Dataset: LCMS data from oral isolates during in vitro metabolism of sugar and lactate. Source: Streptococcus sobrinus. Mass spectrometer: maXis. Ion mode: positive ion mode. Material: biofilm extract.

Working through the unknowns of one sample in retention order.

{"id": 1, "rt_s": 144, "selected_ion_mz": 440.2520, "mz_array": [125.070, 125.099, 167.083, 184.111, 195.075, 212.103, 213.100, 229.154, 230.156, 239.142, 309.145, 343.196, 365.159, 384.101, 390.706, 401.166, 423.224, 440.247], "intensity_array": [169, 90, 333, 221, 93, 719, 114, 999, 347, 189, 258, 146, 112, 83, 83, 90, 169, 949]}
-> Likely formula C20H33N5O6 ([M+H]+, ion C20H34N5O6+). A better scan would help confirm this.
Peak formulas, by exact mass: 125.070 = C6H9N2O+; 167.083 = C8H11N2O2+; 184.111 = C13H14N+; 195.075 = C9H11N2O3+; 212.103 = C9H14N3O3+; 229.154 = C11H21N2O3+; 239.142 = C17H19O+; 309.145 = C15H21N2O5+; 343.196 = C15H27N4O5+; 423.224 = C20H31N4O6+; 440.247 = C20H34N5O6+ precursor

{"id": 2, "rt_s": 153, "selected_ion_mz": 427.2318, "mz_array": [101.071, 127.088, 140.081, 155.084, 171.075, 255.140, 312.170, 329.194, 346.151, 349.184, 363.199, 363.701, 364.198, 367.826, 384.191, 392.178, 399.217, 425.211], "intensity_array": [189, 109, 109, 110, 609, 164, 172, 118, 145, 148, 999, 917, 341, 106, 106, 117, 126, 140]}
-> Mass differences fit C6H6 to 349.184. Fragments with one fitting formula: 101.071 C4H9N2O+.

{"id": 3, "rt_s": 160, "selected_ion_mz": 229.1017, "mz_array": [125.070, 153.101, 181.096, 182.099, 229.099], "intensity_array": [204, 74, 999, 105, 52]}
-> [M+H]+ of C10H16N2O2S; a weak lead is cyclo(methionylpropyl), CSCCC1NC(=O)C2CCCN2C1=O or something close to it.
Peak formulas, by exact mass: 125.070 = C6H9N2O+; 153.101 = C8H13N2O+; 181.096 = C9H13N2O2+; 229.099 = C10H17N2O2S+ precursor
Candidates for C10H16N2O2S [M+H]+, with the chance of each: cyclo(methionylpropyl), CSCCC1NC(=O)C2CCCN2C1=O: 0.59; none of these: 0.41

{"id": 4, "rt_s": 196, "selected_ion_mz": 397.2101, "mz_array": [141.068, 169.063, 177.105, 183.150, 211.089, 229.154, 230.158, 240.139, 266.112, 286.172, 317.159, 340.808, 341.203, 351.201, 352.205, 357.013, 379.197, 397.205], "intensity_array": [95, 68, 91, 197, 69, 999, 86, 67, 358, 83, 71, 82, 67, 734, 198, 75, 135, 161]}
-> Likely formula C18H28N4O6 ([M+H]+, ion C18H29N4O6+).
Peak formulas, by exact mass: 183.150 = C10H19N2O+; 229.154 = C11H21N2O3+; 240.139 = C16H18NO+; 266.112 = C12H16N3O4+; 317.159 = C16H21N4O3+; 341.203 = C17H29N2O5+; 351.201 = C17H27N4O4+; 379.197 = C18H27N4O5+; 397.205 = C18H29N4O6+ precursor

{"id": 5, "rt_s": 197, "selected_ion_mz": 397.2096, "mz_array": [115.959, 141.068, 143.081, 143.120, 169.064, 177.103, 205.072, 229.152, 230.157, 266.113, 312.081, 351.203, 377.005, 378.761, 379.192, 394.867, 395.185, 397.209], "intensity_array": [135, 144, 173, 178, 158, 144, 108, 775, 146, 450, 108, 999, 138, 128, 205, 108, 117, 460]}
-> Ion formula probably C18H29N4O6+.
Peak formulas, by exact mass: 141.068 = C11H9+; 143.081 = C6H11N2O2+; 169.064 = C12H9O+; 177.103 = C10H13N2O+; 229.152 = C11H21N2O3+; 266.113 = C12H16N3O4+; 351.203 = C17H27N4O4+; 397.209 = C18H29N4O6+ precursor

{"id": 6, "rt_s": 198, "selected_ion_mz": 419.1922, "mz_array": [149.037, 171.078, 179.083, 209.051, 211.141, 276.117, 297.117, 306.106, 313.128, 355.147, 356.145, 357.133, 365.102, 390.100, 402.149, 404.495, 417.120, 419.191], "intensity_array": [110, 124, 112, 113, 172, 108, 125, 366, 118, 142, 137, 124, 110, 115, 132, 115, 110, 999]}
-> Likely formula C18H28N4O6 ([M+Na]+, ion C18H28N4NaO6+). Another ion of the same compound would help confirm this.

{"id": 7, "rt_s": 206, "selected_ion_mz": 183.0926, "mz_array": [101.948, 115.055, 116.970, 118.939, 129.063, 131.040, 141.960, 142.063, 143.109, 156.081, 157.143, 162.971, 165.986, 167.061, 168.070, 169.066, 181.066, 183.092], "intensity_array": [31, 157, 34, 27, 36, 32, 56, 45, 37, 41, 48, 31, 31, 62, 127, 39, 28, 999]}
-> Tentatively Harman, Cc1nccc2c1[nH]c1ccccc12 (C12H10N2, [M+H]+).

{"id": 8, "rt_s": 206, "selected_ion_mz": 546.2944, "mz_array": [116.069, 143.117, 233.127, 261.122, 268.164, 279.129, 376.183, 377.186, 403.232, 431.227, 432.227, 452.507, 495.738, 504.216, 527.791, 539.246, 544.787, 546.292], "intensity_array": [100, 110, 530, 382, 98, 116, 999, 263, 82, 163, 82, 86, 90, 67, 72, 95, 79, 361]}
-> Ion formula probably C27H40N5O7+.
Peak formulas, by exact mass: 143.117 = C7H15N2O+; 233.127 = C13H17N2O2+; 261.122 = C14H17N2O3+; 268.164 = C13H22N3O3+; 279.129 = C9H19N4O6+; 403.232 = C21H31N4O4+; 431.227 = C22H31N4O5+; 546.292 = C27H40N5O7+ precursor
Candidates for C27H39N5O7 [M+H]+, with the chance of each: CC(N)C(=O)NC(C(=O)N1CCCC1C(=O)NC(Cc1ccc(O)cc1)C(=O)N1CCCC1C(=O)O)C(C)C: 0.15; CCCC(NC(=O)C(C)N)C(=O)N1CCCC1C(=O)NC(Cc1ccc(O)cc1)C(=O)N1CCCC1C(=O)O (in silico): 0.05; none of these: 0.80

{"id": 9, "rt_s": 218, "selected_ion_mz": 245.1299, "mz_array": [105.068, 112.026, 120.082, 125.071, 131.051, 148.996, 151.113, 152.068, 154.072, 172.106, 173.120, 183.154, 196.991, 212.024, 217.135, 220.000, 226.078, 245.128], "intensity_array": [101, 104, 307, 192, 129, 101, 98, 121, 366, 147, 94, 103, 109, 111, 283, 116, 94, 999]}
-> [M+H]+ of C14H16N2O2; a weak lead is cyclo(L-Phe-D-Pro), O=C1NC(Cc2ccccc2)C(=O)N2CCCC12 or something close to it.

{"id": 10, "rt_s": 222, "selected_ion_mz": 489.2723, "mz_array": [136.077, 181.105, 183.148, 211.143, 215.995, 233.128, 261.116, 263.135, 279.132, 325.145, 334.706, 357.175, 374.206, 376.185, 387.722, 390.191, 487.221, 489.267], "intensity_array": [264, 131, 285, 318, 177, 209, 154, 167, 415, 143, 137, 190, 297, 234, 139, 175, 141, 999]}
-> Ion formula probably C25H37N4O6+.
Peak formulas, by exact mass: 136.077 = C8H10NO+; 183.148 = C10H19N2O+; 211.143 = C11H19N2O2+; 233.128 = C13H17N2O2+; 325.145 = C20H21O4+; 357.175 = C15H25N4O6+; 374.206 = C20H28N3O4+; 376.185 = C19H26N3O5+; 390.191 = C21H28NO6+; 489.267 = C25H37N4O6+ precursor
Candidates for C25H36N4O6 [M+H]+, with the chance of each: CC(C)CC(N)C(=O)N1CCCC1C(=O)NC(Cc1ccc(O)cc1)C(=O)N1CCCC1C(=O)O: 0.20; none of these: 0.80

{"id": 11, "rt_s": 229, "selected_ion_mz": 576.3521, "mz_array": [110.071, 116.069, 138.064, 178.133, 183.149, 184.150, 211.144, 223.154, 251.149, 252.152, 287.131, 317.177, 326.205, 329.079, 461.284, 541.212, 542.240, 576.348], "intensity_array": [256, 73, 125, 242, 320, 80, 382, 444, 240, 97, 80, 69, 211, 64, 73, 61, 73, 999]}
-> Likely formula C28H45N7O6 ([M+H]+, ion C28H46N7O6+). Likely class: Polypeptides. A better scan would help confirm this.
Peak formulas, by exact mass: 110.071 = C5H8N3+; 178.133 = C10H16N3+; 183.149 = C10H19N2O+; 211.144 = C11H19N2O2+; 317.177 = C19H25O4+; 576.348 = C28H46N7O6+ precursor
Candidates for C28H45N7O6 [M+H]+, with the chance of each: CC(C)CC(NC(=O)C1CCCN1C(=O)C(CC(C)C)NC(=O)C(N)Cc1cnc[nH]1)C(=O)N1CCCC1C(=O)O: 0.30; CCC(C)C(NC(=O)C1CCCN1C(=O)C(NC(=O)C(N)Cc1cnc[nH]1)C(C)CC)C(=O)N1CCCC1C(=O)O (in silico): 0.03; CCC(C)C(NC(=O)C(N)Cc1cnc[nH]1)C(=O)N1CCCC1C(=O)NC(CC(C)C)C(=O)N1CCCC1C(=O)O (in silico): 0.03; none of these: 0.64

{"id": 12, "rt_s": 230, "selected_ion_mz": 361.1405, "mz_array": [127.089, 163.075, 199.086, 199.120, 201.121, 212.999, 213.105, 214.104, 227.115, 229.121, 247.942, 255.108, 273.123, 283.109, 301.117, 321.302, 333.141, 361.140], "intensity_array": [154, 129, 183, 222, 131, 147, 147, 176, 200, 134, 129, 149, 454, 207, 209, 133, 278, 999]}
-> Ion formula probably C18H21N2O6+. A better scan would help confirm this.
Peak formulas, by exact mass: 163.075 = C10H11O2+; 199.086 = C12H11N2O+; 229.121 = C15H17O2+; 273.123 = C15H17N2O3+; 283.109 = C16H15N2O3+; 301.117 = C16H17N2O4+; 333.141 = C17H21N2O5+; 361.140 = C18H21N2O6+ precursor

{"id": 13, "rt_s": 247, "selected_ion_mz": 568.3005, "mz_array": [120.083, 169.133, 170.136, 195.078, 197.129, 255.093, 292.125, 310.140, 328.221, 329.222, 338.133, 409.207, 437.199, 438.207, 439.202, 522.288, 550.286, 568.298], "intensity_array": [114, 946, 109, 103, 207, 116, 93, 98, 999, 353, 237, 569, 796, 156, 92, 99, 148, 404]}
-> Ion formula probably C26H42N5O9+.
Peak formulas, by exact mass: 169.133 = C9H17N2O+; 197.129 = C10H17N2O2+; 437.199 = C20H29N4O7+; 438.207 = C22H32NO8+; 439.202 = C21H31N2O8+; 522.288 = C25H40N5O7+; 550.286 = C26H40N5O8+; 568.298 = C26H42N5O9+ precursor

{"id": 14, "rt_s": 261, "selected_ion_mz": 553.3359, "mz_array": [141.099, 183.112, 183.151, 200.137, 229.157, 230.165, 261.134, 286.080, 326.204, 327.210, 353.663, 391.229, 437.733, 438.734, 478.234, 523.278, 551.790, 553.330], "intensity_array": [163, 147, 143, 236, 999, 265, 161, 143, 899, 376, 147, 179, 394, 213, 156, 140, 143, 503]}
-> Ion formula probably C26H45N6O7+.
Peak formulas, by exact mass: 183.112 = C9H15N2O2+; 183.151 = C10H19N2O+; 229.157 = C16H21O+; 230.165 = C14H20N3+; 553.330 = C26H45N6O7+ precursor
Candidates for C26H44N6O7 [M+H]+, with the chance of each: CCC(C)C(NC(=O)C(N)CC(N)=O)C(=O)N1CCCC1C(=O)N1CCCC1C(=O)NC(CC(C)C)C(=O)O: 0.20; none of these: 0.80

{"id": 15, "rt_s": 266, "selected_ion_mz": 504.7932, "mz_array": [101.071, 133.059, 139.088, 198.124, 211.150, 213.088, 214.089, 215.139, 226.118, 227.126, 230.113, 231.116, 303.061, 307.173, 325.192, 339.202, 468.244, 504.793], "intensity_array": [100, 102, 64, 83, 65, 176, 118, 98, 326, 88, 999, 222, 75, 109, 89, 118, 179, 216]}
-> Fragments with one fitting formula: 101.071 C4H9N2O+.

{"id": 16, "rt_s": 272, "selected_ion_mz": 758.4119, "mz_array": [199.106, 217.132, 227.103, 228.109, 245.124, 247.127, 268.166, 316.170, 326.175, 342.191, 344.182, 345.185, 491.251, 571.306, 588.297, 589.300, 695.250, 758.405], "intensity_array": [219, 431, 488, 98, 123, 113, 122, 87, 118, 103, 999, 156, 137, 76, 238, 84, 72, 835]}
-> Likely formula C37H55N7O10 ([M+H]+, ion C37H56N7O10+). Likely class: Carboxylic acids and derivatives.
Peak formulas, by exact mass: 199.106 = C9H15N2O3+; 217.132 = C13H17N2O+; 245.124 = C9H17N4O4+; 268.166 = C13H22N3O3+; 758.405 = C37H56N7O10+ precursor
Candidates for C37H55N7O10 [M+H]+, with the chance of each: CC(NC(=O)C(N)C(C)C)C(=O)N1CCCC1C(=O)NC(Cc1ccccc1)C(=O)N1CCCC1C(=O)NC(CCC(=O)O)C(=O)NC(C(=O)O)C(C)C (in silico): 0.22; none of these: 0.78

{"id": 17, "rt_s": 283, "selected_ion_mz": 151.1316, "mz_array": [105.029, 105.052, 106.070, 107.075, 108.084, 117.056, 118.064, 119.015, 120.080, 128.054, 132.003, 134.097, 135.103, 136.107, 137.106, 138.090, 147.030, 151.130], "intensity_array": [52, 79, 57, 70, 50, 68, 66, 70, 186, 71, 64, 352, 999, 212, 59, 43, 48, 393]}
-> Ion formula probably C10H16N+. What was isolated is the M+1 isotope of that ion.

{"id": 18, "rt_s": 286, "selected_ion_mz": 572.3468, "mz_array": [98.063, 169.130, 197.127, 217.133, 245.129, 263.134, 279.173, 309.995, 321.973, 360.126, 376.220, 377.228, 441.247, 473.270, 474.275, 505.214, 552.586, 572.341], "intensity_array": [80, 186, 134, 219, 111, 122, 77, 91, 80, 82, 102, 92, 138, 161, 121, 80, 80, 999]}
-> [M+H]+ of C30H45N5O6; a weak lead is CC(C)CC(NC(=O)C(Cc1ccccc1)NC(=O)C1CCCN1C(=O)C1CCCN1C(=O)C(N)C(C)C)C(=O)O or something close to it. Likely class: Polypeptides. A better scan would help confirm this.
Peak formulas, by exact mass: 217.133 = C13H17N2O+; 245.129 = C14H17N2O2+; 263.134 = C9H19N4O5+; 279.173 = C20H23O+; 360.126 = C16H18N5O5+; 441.247 = C24H33N4O4+; 473.270 = C25H37N4O5+; 572.341 = C30H46N5O6+ precursor
Candidates for C30H45N5O6 [M+H]+, with the chance of each: CC(C)CC(NC(=O)C(Cc1ccccc1)NC(=O)C1CCCN1C(=O)C1CCCN1C(=O)C(N)C(C)C)C(=O)O: 0.52; CCC(C)C(NC(=O)C(Cc1ccccc1)NC(=O)C1CCCN1C(=O)C1CCCN1C(=O)C(N)C(C)C)C(=O)O (in silico): 0.04; none of these: 0.44

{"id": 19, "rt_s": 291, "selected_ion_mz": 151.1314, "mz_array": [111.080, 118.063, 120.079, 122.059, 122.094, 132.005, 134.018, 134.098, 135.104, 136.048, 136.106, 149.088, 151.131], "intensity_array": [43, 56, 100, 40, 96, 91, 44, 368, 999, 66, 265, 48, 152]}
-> Ion formula probably C10H16N+. What was isolated is the M+1 isotope of that ion.

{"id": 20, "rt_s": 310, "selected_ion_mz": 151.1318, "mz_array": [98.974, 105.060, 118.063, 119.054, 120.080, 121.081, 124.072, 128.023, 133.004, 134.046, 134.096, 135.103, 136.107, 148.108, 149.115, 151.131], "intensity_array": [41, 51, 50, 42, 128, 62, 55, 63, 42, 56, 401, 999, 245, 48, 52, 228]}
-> Ion formula probably C10H16N+. What was isolated is the M+1 isotope of that ion.

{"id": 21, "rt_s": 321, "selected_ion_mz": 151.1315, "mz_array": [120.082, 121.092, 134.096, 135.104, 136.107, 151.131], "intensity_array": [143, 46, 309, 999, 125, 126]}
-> Ion formula probably C10H16N+. What was isolated is the M+1 isotope of that ion.

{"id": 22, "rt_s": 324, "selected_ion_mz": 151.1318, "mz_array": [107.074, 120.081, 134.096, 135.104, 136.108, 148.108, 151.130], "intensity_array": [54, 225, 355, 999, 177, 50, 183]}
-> Ion formula probably C10H16N+. What was isolated is the M+1 isotope of that ion.

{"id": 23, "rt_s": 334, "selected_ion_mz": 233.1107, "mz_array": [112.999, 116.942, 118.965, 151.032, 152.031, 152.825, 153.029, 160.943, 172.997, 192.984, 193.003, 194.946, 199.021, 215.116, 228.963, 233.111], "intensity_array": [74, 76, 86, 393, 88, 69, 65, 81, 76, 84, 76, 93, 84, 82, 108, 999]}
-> Composition C13H17N2S+; not identified further. A better scan would help confirm this.

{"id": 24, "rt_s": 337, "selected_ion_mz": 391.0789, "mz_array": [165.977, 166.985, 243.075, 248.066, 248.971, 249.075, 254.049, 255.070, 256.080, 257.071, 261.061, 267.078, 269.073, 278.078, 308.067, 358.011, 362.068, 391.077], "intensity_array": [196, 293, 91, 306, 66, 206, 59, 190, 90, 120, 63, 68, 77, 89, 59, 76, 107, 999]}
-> Tentative formulas, best first: C12H20N2NaO9S+, score 0.20.

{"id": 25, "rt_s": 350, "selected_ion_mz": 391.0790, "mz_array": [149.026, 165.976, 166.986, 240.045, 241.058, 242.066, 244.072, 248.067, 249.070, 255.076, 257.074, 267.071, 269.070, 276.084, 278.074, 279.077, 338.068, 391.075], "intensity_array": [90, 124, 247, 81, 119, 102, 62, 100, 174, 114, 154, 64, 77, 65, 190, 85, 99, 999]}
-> Tentative formulas, best first: C18H19N2O4S2+, score 0.19.
